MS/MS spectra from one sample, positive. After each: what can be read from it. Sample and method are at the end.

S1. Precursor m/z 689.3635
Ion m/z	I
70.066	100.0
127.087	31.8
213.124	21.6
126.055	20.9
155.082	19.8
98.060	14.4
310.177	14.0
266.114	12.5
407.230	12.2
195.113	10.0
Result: Fragments with one fitting formula: 155.082 C7H11N2O2+, 127.087 C6H11N2O+, 126.055 C6H8NO2+, 98.060 C5H8NO+, 70.066 C4H8N+. No formula scored well. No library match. RT 2.1 min.

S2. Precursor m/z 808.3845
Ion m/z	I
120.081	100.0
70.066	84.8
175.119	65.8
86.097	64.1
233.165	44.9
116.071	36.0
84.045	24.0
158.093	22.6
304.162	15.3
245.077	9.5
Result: Fragments with one fitting formula: 158.093 C6H12N3O2+, 120.081 C8H10N+, 116.071 C5H10NO2+, 86.097 C5H12N+, 84.045 C4H6NO+, 70.066 C4H8N+. No formula scored well. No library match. RT 2.0 min.

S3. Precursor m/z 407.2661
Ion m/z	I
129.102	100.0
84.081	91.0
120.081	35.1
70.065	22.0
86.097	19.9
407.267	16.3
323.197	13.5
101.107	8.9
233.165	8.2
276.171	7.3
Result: [M+H]+ of C21H34N4O4; a weak lead is Lys-Phe-Leu, CC(C)CC(NC(=O)C(Cc1ccccc1)NC(=O)C(N)CCCCN)C(=O)O or something close to it. RT 2.4 min.
Structure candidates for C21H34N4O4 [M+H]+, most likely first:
  Lys-Phe-Leu, CC(C)CC(NC(=O)C(Cc1ccccc1)NC(=O)C(N)CCCCN)C(=O)O, p=0.08
  Lys-Phe-Ile, CCC(C)C(NC(=O)C(Cc1ccccc1)NC(=O)C(N)CCCCN)C(=O)O, p=0.05
  none of these, p=0.87
Annotated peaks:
  m/z 70.065 C4H8N+
  m/z 84.081 C5H10N+
  m/z 86.097 C5H12N+
  m/z 101.107 C5H13N2+
  m/z 120.081 C8H10N+
  m/z 129.102 C6H13N2O+
  m/z 233.165 C14H21N2O+
  m/z 276.171 C15H22N3O2+
  m/z 323.197 C17H27N2O4+ loss of C4H8N2
  m/z 407.267 C21H35N4O4+ precursor

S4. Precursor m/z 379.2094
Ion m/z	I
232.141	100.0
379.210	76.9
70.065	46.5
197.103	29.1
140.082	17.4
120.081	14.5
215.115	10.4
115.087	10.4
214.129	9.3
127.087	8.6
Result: Likely Gly-Arg-Phe, NCC(=O)NC(CCCN=C(N)N)C(=O)NC(Cc1ccccc1)C(=O)O or a close isomer (C17H26N6O4, [M+H]+). RT 1.8 min.
Structure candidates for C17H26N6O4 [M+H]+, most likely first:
  Gly-Arg-Phe, NCC(=O)NC(CCCN=C(N)N)C(=O)NC(Cc1ccccc1)C(=O)O, p=0.71
  none of these, p=0.29
Annotated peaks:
  m/z 70.065 C4H8N+
  m/z 115.087 C5H11N2O+
  m/z 120.081 C8H10N+
  m/z 127.087 C6H11N2O+
  m/z 140.082 C6H10N3O+
  m/z 197.103 C8H13N4O2+
  m/z 214.129 C8H16N5O2+
  m/z 215.115 C8H15N4O3+
  m/z 232.141 C8H18N5O3+
  m/z 379.210 C17H27N6O4+ precursor

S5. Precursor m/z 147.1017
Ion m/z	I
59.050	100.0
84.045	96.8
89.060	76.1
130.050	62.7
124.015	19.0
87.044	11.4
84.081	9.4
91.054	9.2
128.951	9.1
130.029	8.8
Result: Likely formula C7H14O3 ([M+H]+, ion C7H15O3+). RT 2.1 min.
Structure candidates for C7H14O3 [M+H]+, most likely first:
  2-(2-prop-1-en-2-yloxyethoxy)ethanol, C=C(C)OCCOCCO, p=0.12
  2-(2-prop-2-enoxyethoxy)ethanol, C=CCOCCOCCO, p=0.11
  1,4,7-trioxecane, C1COCCOCCOC1, p=0.04
  2,2-dimethyl-1,3,6-trioxocane, CC1(C)OCCOCCO1, p=0.04
  none of these, p=0.69
Annotated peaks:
  m/z 59.050 C3H7O+ loss of C4H8O2
  m/z 87.044 C4H7O2+ loss of C3H8O
  m/z 89.060 C4H9O2+ loss of C3H6O

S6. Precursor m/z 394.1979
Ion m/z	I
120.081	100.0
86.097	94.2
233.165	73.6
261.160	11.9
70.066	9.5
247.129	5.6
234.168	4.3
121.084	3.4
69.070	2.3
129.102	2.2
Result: [M+H]+ of C19H27N3O6; a weak lead is Ile-Phe-Asp, CCC(C)C(N)C(=O)NC(Cc1ccccc1)C(=O)NC(CC(=O)O)C(=O)O or something close to it. Likely class: Carboxylic acids and derivatives. RT 2.2 min.
Structure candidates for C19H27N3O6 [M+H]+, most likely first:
  Ile-Phe-Asp, CCC(C)C(N)C(=O)NC(Cc1ccccc1)C(=O)NC(CC(=O)O)C(=O)O, p=0.51
  Leu-Phe-Asp, CC(C)CC(N)C(=O)NC(Cc1ccccc1)C(=O)NC(CC(=O)O)C(=O)O, p=0.09
  none of these, p=0.40
Annotated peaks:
  m/z 70.066 C4H8N+
  m/z 86.097 C5H12N+
  m/z 120.081 C8H10N+
  m/z 233.165 C14H21N2O+
  m/z 247.129 C10H19N2O5+
  m/z 261.160 C15H21N2O2+

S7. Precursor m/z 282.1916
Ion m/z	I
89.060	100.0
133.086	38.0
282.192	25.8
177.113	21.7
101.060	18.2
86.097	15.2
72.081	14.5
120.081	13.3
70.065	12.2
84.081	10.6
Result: Likely formula C12H24O6 ([M+NH4]+, ion C12H28NO6+). RT 2.3 min.
Structure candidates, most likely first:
  18-Crown-6, C1COCCOCCOCCOCCOCCO1 as [M+NH4]+, p=0.44
  NCCOCCOCCOCCOCCOCCO as [M+H]+, p=0.07
  none of these, p=0.49
Annotated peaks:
  m/z 89.060 C4H9O2+
  m/z 101.060 C5H9O2+
  m/z 133.086 C6H13O3+
  m/z 177.113 C8H17O4+
  m/z 282.192 C12H28NO6+ precursor

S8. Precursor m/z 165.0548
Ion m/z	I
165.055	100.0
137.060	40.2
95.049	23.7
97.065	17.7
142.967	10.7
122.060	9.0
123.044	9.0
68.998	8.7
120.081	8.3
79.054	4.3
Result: Precursor loses CO to 137.060, C2H2O to 123.044, C3H2O3 to 79.054. Candidate ion formulas, none certain: C9H9O3+ 0.94. If C9H9O3+: peaks explained: 137.060 C8H9O2+, 123.044 C7H7O2+, 95.049 C6H7O+, 79.054 C6H7+, 68.998 C3HO2+. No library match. RT 1.7 min.

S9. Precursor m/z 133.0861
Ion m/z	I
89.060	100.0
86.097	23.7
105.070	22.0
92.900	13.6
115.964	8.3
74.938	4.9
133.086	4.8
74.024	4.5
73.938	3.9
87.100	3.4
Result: Fragments with one fitting formula: 89.060 C4H9O2+. No formula scored well. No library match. RT 1.8 min.

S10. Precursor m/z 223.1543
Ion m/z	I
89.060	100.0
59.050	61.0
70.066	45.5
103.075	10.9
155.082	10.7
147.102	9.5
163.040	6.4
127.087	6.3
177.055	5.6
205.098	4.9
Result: Fragments with one fitting formula: 147.102 C7H15O3+, 127.087 C6H11N2O+, 103.075 C5H11O2+, 89.060 C4H9O2+, 70.066 C4H8N+, 59.050 C3H7O+. No formula scored well. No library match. RT 2.0 min.

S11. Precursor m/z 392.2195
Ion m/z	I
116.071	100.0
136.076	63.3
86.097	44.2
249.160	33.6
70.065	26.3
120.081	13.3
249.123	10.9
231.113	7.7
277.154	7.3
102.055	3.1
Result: Likely formula C20H29N3O5 ([M+H]+, ion C20H30N3O5+). RT 2.3 min.
Structure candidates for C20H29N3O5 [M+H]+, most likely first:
  Leu-Tyr-Pro, CC(C)CC(N)C(=O)NC(Cc1ccc(O)cc1)C(=O)N1CCCC1C(=O)O, p=0.20
  Ile-Tyr-Pro, CCC(C)C(N)C(=O)NC(Cc1ccc(O)cc1)C(=O)N1CCCC1C(=O)O, p=0.11
  none of these, p=0.69
Annotated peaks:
  m/z 70.065 C4H8N+
  m/z 86.097 C5H12N+
  m/z 116.071 C5H10NO2+
  m/z 120.081 C8H10N+
  m/z 136.076 C8H10NO+
  m/z 231.113 C13H15N2O2+
  m/z 249.123 C13H17N2O3+
  m/z 249.160 C14H21N2O2+
  m/z 277.154 C15H21N2O3+

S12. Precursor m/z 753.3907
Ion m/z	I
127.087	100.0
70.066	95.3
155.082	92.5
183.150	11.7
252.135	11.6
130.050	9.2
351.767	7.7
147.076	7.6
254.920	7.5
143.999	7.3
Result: Likely formula C32H52N10O11 ([M+H]+, ion C32H53N10O11+). RT 1.6 min.
Structure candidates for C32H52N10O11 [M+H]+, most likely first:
  CC(C)CC(NC(=O)C1CCCN1C(=O)C1CCCN1C(=O)CN)C(=O)NCC(=O)NCC(=O)NC(CCC(N)=O)C(=O)NC(CCC(N)=O)C(=O)O (in silico), p=0.09
  CCC(C)C(NC(=O)C1CCCN1C(=O)C1CCCN1C(=O)CN)C(=O)NCC(=O)NCC(=O)NC(CCC(N)=O)C(=O)NC(CCC(N)=O)C(=O)O (in silico), p=0.06
  none of these, p=0.85
Annotated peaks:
  m/z 70.066 C4H8N+
  m/z 127.087 C6H11N2O+
  m/z 130.050 C5H8NO3+
  m/z 147.076 C5H11N2O3+
  m/z 155.082 C7H11N2O2+
  m/z 183.150 C10H19N2O+
  m/z 252.135 C12H18N3O3+

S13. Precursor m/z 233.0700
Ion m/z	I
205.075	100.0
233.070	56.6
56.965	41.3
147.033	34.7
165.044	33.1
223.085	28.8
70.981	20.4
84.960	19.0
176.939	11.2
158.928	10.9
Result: Reads as calcium adduct ion (CaC8H17O5+). RT 1.7 min.

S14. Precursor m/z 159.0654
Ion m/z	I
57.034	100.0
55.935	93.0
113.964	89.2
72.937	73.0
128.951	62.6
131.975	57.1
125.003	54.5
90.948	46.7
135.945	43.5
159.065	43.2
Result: Ion formula probably C7H11O4+. This scan alone may not settle the call. Much of the strong signal is not assigned to this ion. RT 1.7 min.

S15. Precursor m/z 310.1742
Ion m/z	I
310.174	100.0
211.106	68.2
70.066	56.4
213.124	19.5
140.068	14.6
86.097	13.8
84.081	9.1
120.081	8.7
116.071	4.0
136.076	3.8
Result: Likely formula C13H25N3O4 ([M+Na]+, ion C13H25N3NaO4+). RT 1.9 min.
Structure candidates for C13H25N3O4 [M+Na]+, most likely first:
  Gly-Ile-Val, CCC(C)C(NC(=O)CN)C(=O)NC(C(=O)O)C(C)C, p=0.13
  Gly-Leu-Val, CC(C)CC(NC(=O)CN)C(=O)NC(C(=O)O)C(C)C, p=0.04
  Ile-Gly-Val, CCC(C)C(N)C(=O)NCC(=O)NC(C(=O)O)C(C)C, p=0.03
  none of these, p=0.80
Annotated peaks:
  m/z 70.066 C4H8N+
  m/z 84.081 C5H10N+
  m/z 86.097 C5H12N+
  m/z 116.071 C5H10NO2+
  m/z 120.081 C8H10N+
  m/z 136.076 C8H10NO+
  m/z 140.068 C5H11NNaO2+
  m/z 211.106 C8H16N2NaO3+ loss of C5H9NO
  m/z 213.124 C10H17N2O3+ loss of C3H8NNaO
  m/z 310.174 C13H25N3NaO4+ precursor

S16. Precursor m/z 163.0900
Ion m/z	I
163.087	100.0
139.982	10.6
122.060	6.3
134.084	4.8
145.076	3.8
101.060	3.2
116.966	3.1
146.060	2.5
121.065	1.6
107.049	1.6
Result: No formula scored well. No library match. RT 1.6 min.

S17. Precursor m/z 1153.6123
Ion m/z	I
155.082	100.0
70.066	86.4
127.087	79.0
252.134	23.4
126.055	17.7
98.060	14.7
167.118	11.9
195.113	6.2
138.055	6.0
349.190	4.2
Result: Fragments with one fitting formula: 167.118 C9H15N2O+, 155.082 C7H11N2O2+, 138.055 C7H8NO2+, 127.087 C6H11N2O+, 126.055 C6H8NO2+, 98.060 C5H8NO+, 70.066 C4H8N+. No formula scored well. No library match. RT 2.2 min.

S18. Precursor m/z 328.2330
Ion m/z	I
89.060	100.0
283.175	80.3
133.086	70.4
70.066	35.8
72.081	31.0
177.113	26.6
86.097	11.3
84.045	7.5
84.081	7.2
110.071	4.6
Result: Ion formula probably C14H34NO7+. Likely class: Organooxygen compounds. RT 1.8 min.
Annotated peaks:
  m/z 89.060 C4H9O2+
  m/z 133.086 C6H13O3+
  m/z 177.113 C8H17O4+
  m/z 283.175 C12H27O7+ loss of C2H7N

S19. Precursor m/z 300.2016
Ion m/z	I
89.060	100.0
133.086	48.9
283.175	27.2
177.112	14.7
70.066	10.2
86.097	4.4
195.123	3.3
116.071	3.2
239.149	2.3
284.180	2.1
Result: [M+NH4]+ of C12H26O7; best candidate, uncertain: Hexaethylene glycol, OCCOCCOCCOCCOCCOCCO. Likely class: Organooxygen compounds. RT 1.8 min.
Structure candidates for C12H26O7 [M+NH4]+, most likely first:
  Hexaethylene glycol, OCCOCCOCCOCCOCCOCCO, p=0.61
  none of these, p=0.39
Annotated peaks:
  m/z 89.060 C4H9O2+
  m/z 133.086 C6H13O3+
  m/z 283.175 C12H27O7+ loss of NH3

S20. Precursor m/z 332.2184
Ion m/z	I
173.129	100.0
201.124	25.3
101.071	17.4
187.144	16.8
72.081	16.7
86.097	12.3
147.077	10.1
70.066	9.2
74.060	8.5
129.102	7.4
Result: Likely formula C15H29N3O5 ([M+H]+, ion C15H30N3O5+). RT 2.1 min.
Structure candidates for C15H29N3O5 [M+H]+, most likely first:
  Thr-Val-Leu, CC(C)CC(NC(=O)C(NC(=O)C(N)C(C)O)C(C)C)C(=O)O, p=0.20
  Thr-Val-Ile, CCC(C)C(NC(=O)C(NC(=O)C(N)C(C)O)C(C)C)C(=O)O, p=0.14
  none of these, p=0.66
Annotated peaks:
  m/z 70.066 C4H8N+
  m/z 72.081 C4H10N+
  m/z 74.060 C3H8NO+
  m/z 86.097 C5H12N+
  m/z 101.071 C4H9N2O+
  m/z 129.102 C6H13N2O+
  m/z 147.077 C5H11N2O3+
  m/z 173.129 C8H17N2O2+
  m/z 187.144 C9H19N2O2+
  m/z 201.124 C9H17N2O3+

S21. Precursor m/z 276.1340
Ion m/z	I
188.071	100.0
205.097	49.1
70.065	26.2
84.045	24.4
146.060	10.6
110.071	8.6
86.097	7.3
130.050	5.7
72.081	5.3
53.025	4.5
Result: Likely Alanyl-tryptophan, CC(N)C(=O)NC(Cc1c[nH]c2ccccc12)C(=O)O or a close isomer (C14H17N3O3, [M+H]+). Likely class: Carboxylic acids and derivatives. RT 1.7 min.
Structure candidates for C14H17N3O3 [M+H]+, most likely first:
  Alanyl-tryptophan, CC(N)C(=O)NC(Cc1c[nH]c2ccccc12)C(=O)O, p=0.70
  none of these, p=0.30
Annotated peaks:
  m/z 70.065 C4H8N+
  m/z 72.081 C4H10N+
  m/z 84.045 C4H6NO+
  m/z 86.097 C5H12N+
  m/z 110.071 C5H8N3+
  m/z 130.050 C5H8NO3+
  m/z 146.060 C9H8NO+
  m/z 188.071 C11H10NO2+ loss of C3H8N2O
  m/z 205.097 C11H13N2O2+ loss of C3H5NO

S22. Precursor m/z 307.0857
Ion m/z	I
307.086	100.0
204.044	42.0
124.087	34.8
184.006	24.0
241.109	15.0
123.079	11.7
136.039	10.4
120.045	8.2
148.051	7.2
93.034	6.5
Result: [M+H]+ of C13H14N4O3S, probably Cc1cc(C)nc(NS(=O)(=O)c2ccc(NC=O)cc2)n1. Likely class: Benzene and substituted derivatives. RT 2.4 min.
Structure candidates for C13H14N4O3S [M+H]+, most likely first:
  Cc1cc(C)nc(NS(=O)(=O)c2ccc(NC=O)cc2)n1, p=0.72
  none of these, p=0.28
Annotated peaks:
  m/z 93.034 C6H5O+
  m/z 120.045 C7H6NO+ (*c1ccc(NC=O)cc1)
  m/z 123.079 C6H9N3+•
  m/z 124.087 C6H10N3+ (*Nc1nc(C)cc(C)n1)
  m/z 136.039 C7H6NO2+
  m/z 148.051 C7H6N3O+
  m/z 184.006 C7H6NO3S+ (*S(=O)(=O)c1ccc(NC=O)cc1)
  m/z 204.044 C6H10N3O3S+
  m/z 241.109 C13H13N4O+ loss of H2O2S
  m/z 307.086 C13H15N4O3S+ precursor

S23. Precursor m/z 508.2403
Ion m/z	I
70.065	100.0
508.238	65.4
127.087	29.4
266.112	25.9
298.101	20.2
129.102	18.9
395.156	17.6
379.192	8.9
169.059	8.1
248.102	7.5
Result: Ion formula probably C21H35N5NaO8+. Another ion of the same compound would help confirm this. RT 1.6 min.
Annotated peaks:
  m/z 70.065 C4H8N+
  m/z 127.087 C6H11N2O+
  m/z 129.102 C6H13N2O+
  m/z 169.059 C5H10N2NaO3+
  m/z 248.102 C10H15N3NaO3+
  m/z 266.112 C10H17N3NaO4+
  m/z 508.238 C21H35N5NaO8+ precursor

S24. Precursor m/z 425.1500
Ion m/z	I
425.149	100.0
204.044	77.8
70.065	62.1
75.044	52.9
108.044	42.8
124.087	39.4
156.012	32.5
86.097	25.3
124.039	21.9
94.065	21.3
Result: Ion formula probably C18H25N4O6S+. RT 2.3 min.
Structure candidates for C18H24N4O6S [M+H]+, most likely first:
  Cc1cc(C)nc(NS(=O)(=O)c2ccc(NC3OC(C)C(O)C(O)C3O)cc2)n1 (in silico), p=0.16
  none of these, p=0.84
Annotated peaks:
  m/z 70.065 C4H8N+
  m/z 75.044 C3H7O2+
  m/z 86.097 C5H12N+
  m/z 94.065 C6H8N+
  m/z 108.044 C6H6NO+
  m/z 124.039 C6H6NO2+
  m/z 124.087 C6H10N3+
  m/z 156.012 C6H6NO2S+
  m/z 425.149 C18H25N4O6S+ precursor

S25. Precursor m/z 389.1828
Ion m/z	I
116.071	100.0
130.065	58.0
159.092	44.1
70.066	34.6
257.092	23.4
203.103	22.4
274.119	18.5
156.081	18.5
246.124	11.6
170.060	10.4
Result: Likely NC(Cc1c[nH]c2ccccc12)C(=O)NC(CO)C(=O)N1CCCC1C(=O)O or a close isomer (C19H24N4O5, [M+H]+). Likely class: Carboxylic acids and derivatives. RT 2.4 min.
Structure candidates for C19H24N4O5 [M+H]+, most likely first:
  NC(Cc1c[nH]c2ccccc12)C(=O)NC(CO)C(=O)N1CCCC1C(=O)O, p=0.76
  none of these, p=0.24
Annotated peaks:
  m/z 70.066 C4H8N+
  m/z 116.071 C5H10NO2+
  m/z 130.065 C9H8N+
  m/z 156.081 C11H10N+
  m/z 159.092 C10H11N2+
  m/z 170.060 C11H8NO+
  m/z 203.103 C8H15N2O4+
  m/z 246.124 C13H16N3O2+
  m/z 257.092 C14H13N2O3+
  m/z 274.119 C14H16N3O3+

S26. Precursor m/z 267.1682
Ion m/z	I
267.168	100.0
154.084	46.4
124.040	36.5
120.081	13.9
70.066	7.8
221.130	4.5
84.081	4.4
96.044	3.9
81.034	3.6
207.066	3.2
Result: [M+Na]+ of C12H24N2O3; a weak lead is Leucylleucine, CC(C)CC(N)C(=O)NC(CC(C)C)C(=O)O or something close to it. Likely class: Carboxylic acids and derivatives. RT 1.6 min.
Structure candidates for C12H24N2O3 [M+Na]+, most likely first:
  Leucylleucine, CC(C)CC(N)C(=O)NC(CC(C)C)C(=O)O, p=0.33
  H-Ile-Leu-OH, CCC(C)C(N)C(=O)NC(CC(C)C)C(=O)O, p=0.13
  H-Leu-Ile-OH, CCC(C)C(NC(=O)C(N)CC(C)C)C(=O)O, p=0.10
  Isoleucylisoleucine, CCC(C)C(N)C(=O)NC(C(=O)O)C(C)CC, p=0.06
  none of these, p=0.38
Annotated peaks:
  m/z 70.066 C4H8N+
  m/z 81.034 C5H5O+
  m/z 84.081 C5H10N+
  m/z 96.044 C5H6NO+
  m/z 120.081 C8H10N+
  m/z 124.040 C6H6NO2+
  m/z 154.084 C6H13NNaO2+
  m/z 267.168 C12H24N2NaO3+ precursor

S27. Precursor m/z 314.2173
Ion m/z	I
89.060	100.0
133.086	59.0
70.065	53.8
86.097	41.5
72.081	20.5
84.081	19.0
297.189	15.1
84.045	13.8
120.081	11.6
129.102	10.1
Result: Ion formula C13H32NO7+; adduct and structure open. This scan alone may not settle the call. RT 2.4 min.
Annotated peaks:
  m/z 89.060 C4H9O2+
  m/z 133.086 C6H13O3+

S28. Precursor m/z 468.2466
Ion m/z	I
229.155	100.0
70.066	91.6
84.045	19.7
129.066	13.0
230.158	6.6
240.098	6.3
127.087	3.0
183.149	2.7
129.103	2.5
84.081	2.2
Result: Ion formula probably C21H34N5O7+. This scan alone may not settle the call. RT 1.6 min.
Annotated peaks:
  m/z 70.066 C4H8N+
  m/z 84.045 C4H6NO+
  m/z 129.066 C5H9N2O2+
  m/z 229.155 C11H21N2O3+
  m/z 240.098 C10H14N3O4+

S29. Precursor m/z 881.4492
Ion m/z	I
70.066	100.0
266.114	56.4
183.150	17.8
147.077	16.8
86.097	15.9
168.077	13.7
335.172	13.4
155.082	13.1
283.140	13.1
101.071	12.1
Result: Fragments with one fitting formula: 168.077 C7H10N3O2+, 155.082 C7H11N2O2+, 147.077 C5H11N2O3+, 101.071 C4H9N2O+, 86.097 C5H12N+, 70.066 C4H8N+. No formula scored well. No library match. RT 2.1 min.

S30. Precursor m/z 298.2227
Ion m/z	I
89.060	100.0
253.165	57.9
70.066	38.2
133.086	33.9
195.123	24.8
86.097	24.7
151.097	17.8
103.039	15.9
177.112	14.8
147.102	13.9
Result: Ion formula probably C13H32NO6+. RT 1.9 min.
Annotated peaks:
  m/z 89.060 C4H9O2+
  m/z 103.039 C4H7O3+
  m/z 133.086 C6H13O3+
  m/z 147.102 C7H15O3+
  m/z 151.097 C6H15O4+
  m/z 195.123 C8H19O5+
  m/z 253.165 C11H25O6+ loss of C2H7N

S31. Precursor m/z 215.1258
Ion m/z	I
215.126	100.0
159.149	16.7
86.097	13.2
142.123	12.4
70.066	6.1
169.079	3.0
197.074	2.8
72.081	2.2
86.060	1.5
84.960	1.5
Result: Reads as inorganic or metal-containing ion. This scan alone may not settle the call. RT 2.2 min.

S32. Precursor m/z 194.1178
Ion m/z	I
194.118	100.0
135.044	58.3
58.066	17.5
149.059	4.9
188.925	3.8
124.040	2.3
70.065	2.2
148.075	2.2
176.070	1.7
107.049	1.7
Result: [M]+ of C11H16NO2; best candidate, uncertain: (4-carboxyphenyl)methyl-trimethylazanium, C[N+](C)(C)Cc1ccc(C(=O)O)cc1. RT 1.7 min.
Structure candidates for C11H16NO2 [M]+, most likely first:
  (4-carboxyphenyl)methyl-trimethylazanium, C[N+](C)(C)Cc1ccc(C(=O)O)cc1, p=0.56
  (3-carboxyphenyl)methyl-trimethylazanium, C[N+](C)(C)Cc1cccc(C(=O)O)c1, p=0.06
  none of these, p=0.38
Annotated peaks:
  m/z 58.066 C3H8N+
  m/z 135.044 C8H7O2+ loss of C3H9N
  m/z 149.059 C9H9O2+ loss of C2H7N
  m/z 194.118 C11H16NO2+ precursor

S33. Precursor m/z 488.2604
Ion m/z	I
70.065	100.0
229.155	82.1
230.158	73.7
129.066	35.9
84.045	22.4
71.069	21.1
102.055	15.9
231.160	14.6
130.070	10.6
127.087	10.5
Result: Fragments with one fitting formula: 129.066 C5H9N2O2+, 127.087 C6H11N2O+, 102.055 C4H8NO2+, 84.045 C4H6NO+, 70.065 C4H8N+. No formula scored well. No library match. RT 1.6 min.

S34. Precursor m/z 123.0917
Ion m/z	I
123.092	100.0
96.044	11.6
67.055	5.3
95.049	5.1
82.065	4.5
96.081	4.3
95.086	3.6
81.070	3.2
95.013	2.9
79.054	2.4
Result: Ion formula C7H11N2+; adduct and structure open. RT 1.7 min.

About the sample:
Organism or sample type: Homo sapiens
Instrument: Q Exactive
Study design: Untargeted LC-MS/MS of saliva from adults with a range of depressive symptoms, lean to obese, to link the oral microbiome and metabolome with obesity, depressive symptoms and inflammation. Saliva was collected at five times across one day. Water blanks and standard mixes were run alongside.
Run details: time: waking; material: saliva; extract: 80% methanol
Dataset: SEED - Saliva Dataset
Keywords: saliva, human, SEED
